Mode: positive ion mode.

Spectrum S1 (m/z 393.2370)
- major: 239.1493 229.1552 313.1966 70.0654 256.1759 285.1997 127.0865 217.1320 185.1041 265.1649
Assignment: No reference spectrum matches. Formula: undetermined. Low-mass fragments fit 127.0865 C6H11N2O+, 70.0654 C4H8N+. Often a marker: 70.0654 (proline immonium); isomers are possible. Retention 242 s.

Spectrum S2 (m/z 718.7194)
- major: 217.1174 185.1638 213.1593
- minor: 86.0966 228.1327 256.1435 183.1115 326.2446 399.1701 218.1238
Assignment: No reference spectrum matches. Formula: undetermined. Low-mass fragments fit 86.0966 C5H12N+. Often a marker: 86.0966 (leucine or isoleucine immonium); isomers are possible. Retention 255 s.

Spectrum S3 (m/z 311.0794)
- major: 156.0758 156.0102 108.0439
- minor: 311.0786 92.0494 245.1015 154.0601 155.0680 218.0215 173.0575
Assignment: Likely Sulfadimethoxine, COc1cc(NS(=O)(=O)c2ccc(N)cc2)nc(OC)n1 (C12H14N4O4S, [M+H]+). Class: Benzene and substituted derivatives. Estimated probability 0.79. Retention 261 s.
Peak assignments: m/z 311.0786 C12H15N4O4S+ precursor | m/z 156.0758 C6H10N3O2+ | m/z 156.0102 C4H4N4OS+• | m/z 154.0601 C6H8N3O2+ | m/z 108.0439 C6H6NO+ | m/z 92.0494 C6H6N+
Ranked candidates for C12H14N4O4S [M+H]+: Sulfadimethoxine, COc1cc(NS(=O)(=O)c2ccc(N)cc2)nc(OC)n1 0.79 | sulphamoprine, COc1cc(OC)nc(NS(=O)(=O)c2ccc(N)cc2)n1 0.09 | Sulfadoxine, COc1ncnc(NS(=O)(=O)c2ccc(N)cc2)c1OC 0.05 | not listed 0.07

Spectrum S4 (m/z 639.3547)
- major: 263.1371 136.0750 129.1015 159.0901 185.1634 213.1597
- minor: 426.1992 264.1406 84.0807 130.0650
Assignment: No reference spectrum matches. Formula: undetermined. Low-mass fragments fit 130.0650 C9H8N+, 84.0807 C5H10N+. Retention 265 s.

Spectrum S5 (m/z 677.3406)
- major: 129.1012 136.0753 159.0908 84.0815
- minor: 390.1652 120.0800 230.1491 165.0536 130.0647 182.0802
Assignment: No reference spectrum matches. Formula: undetermined. Low-mass fragments fit 136.0753 C8H10NO+, 130.0647 C9H8N+. Often a marker: 136.0753 (tyrosine immonium), 130.0647 (indole methylene); isomers are possible. Retention 267 s.

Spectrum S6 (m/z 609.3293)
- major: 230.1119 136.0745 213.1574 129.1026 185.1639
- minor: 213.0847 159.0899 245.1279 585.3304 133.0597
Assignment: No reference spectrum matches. Formula: undetermined. Low-mass fragments fit 129.1026 C6H13N2O+. Retention 268 s.

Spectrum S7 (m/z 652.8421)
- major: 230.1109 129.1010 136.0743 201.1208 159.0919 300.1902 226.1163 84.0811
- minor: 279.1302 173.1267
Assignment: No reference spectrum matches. Formula: undetermined. Low-mass fragments fit 159.0919 C10H11N2+, 84.0811 C5H10N+. Often a marker: 159.0919 (tryptophan immonium), 84.0811 (lysine or pipecolate immonium); isomers are possible. Retention 272 s.

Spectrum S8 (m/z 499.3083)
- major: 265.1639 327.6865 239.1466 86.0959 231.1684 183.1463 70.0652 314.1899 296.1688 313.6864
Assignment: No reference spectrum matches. Formula: undetermined. Low-mass fragments fit 86.0959 C5H12N+, 70.0652 C4H8N+. Often a marker: 86.0959 (leucine or isoleucine immonium), 70.0652 (proline immonium); isomers are possible. Retention 273 s.

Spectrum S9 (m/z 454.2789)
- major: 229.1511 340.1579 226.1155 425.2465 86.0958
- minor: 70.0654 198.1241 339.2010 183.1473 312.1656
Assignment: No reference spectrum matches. Formula: undetermined. Low-mass fragments fit 86.0958 C5H12N+, 70.0654 C4H8N+. Often a marker: 86.0958 (leucine or isoleucine immonium), 70.0654 (proline immonium); isomers are possible. Retention 275 s.

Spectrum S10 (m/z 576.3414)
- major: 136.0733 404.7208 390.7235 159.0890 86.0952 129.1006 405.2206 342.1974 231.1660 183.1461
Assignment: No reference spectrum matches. Formula: undetermined. Retention 276 s.

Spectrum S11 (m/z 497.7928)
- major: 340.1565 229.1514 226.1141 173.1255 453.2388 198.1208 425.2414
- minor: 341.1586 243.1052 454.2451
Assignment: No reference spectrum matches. Formula: undetermined. Retention 276 s.

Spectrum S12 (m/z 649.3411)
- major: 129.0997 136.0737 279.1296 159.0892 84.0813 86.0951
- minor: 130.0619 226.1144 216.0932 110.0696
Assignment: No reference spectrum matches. Formula: undetermined. Low-mass fragments fit 84.0813 C5H10N+. Often a marker: 84.0813 (lysine or pipecolate immonium); isomers are possible. Retention 282 s.

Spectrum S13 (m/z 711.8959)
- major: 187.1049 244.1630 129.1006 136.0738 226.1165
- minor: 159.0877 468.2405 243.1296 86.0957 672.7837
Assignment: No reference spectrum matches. Formula: undetermined. Low-mass fragments fit 86.0957 C5H12N+. Retention 284 s.

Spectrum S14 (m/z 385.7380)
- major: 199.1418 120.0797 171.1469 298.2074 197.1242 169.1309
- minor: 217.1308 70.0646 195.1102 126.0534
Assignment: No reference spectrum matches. Formula: undetermined. Low-mass fragments fit 70.0646 C4H8N+. Often a marker: 70.0646 (proline immonium); isomers are possible. Retention 285 s.

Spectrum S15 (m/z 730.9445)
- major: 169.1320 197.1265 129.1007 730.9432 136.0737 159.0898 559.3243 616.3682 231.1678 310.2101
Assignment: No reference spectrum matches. Formula: undetermined. Retention 293 s.

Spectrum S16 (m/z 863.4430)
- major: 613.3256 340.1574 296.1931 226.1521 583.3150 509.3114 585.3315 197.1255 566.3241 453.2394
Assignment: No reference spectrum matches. Formula: undetermined. Retention 297 s.

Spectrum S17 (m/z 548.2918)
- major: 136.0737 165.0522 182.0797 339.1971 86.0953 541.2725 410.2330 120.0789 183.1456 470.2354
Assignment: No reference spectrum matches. Formula: undetermined. Retention 301 s.

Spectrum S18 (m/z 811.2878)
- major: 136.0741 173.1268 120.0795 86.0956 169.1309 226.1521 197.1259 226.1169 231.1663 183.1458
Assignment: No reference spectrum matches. Formula: undetermined. Retention 303 s.

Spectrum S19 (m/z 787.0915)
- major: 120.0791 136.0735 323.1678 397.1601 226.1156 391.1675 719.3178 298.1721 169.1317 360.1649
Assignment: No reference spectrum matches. Formula: undetermined. Retention 310 s.

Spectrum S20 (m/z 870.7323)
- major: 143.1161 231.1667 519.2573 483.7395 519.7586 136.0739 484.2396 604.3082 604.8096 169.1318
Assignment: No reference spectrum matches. Formula: undetermined. Retention 316 s.

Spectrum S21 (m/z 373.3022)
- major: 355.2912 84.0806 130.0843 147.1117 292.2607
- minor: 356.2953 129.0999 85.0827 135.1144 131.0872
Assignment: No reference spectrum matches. Formula: undetermined. Precursor loses H2O to 355.2912. Low-mass fragments fit 84.0806 C5H10N+. Often a marker: 84.0806 (lysine or pipecolate immonium); isomers are possible. Retention 322 s.

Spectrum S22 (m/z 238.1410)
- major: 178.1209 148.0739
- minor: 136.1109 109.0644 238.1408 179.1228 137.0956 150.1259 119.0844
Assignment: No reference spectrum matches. Formula: undetermined. Precursor loses C2H4O2 to 178.1209. Retention 325 s.

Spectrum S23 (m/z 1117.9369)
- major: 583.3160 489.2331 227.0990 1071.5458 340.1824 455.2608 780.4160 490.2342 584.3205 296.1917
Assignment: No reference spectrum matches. Formula: undetermined. Retention 326 s.

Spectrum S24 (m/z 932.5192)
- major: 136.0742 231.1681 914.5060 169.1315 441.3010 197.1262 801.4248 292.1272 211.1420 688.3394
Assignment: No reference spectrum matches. Formula: undetermined. Precursor loses H2O to 914.5060. Retention 330 s.

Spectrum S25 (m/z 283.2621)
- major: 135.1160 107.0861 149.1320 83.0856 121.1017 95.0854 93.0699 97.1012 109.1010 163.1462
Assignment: C18H35O2+; most likely C18H34O2 as [M+H]+. No structure assigned. Class: Fatty Acyls. Estimated probability 0.86. Retention 462 s.
Peak assignments: m/z 149.1320 C11H17+ | m/z 135.1160 C10H15+ | m/z 121.1017 C9H13+ | m/z 109.1010 C8H13+ | m/z 107.0861 C8H11+ | m/z 97.1012 C7H13+ | m/z 95.0854 C7H11+ | m/z 93.0699 C7H9+ | m/z 83.0856 C6H11+

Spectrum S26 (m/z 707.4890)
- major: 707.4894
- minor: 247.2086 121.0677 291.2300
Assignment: Ion formula probably C45H71O2S2+. Estimated probability 0.51. Retention 483 s.
Peak assignments: m/z 707.4894 C45H71O2S2+ precursor | m/z 247.2086 C14H31OS+ | m/z 121.0677 C5H13OS+

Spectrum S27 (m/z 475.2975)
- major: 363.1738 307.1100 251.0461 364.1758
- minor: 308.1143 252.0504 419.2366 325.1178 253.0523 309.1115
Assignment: Ion formula C28H44O4P+; adduct and structure open. Class: Organic phosphoric acids and derivatives. A better scan would help confirm this. Estimated probability 0.98. Retention 501 s.
Peak assignments: m/z 307.1100 C16H20O4P+ | m/z 251.0461 C12H12O4P+

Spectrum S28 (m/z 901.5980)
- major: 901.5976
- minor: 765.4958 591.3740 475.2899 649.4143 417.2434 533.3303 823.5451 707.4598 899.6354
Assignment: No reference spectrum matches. Formula: undetermined. Retention 667 s.

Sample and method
Source given for the study: food fermentation metagenome
Mass spectrometer: maXis
Preparation in this study: Standard ethanol extraction; C18 reversed-phase UHPLC on a Bruker maXis Impact, positive polarity LC-MS/MS.
Method: C18 RP-UHPLC, positive, maXis Impact
Food category: Cheese_goat_semi_hard_or_soft
Extract: ethanol
Material: midnight moon cheese
Project: GFOP - Food - Plate7 cheese
Keywords: Global FoodOmics Food cheese untargeted
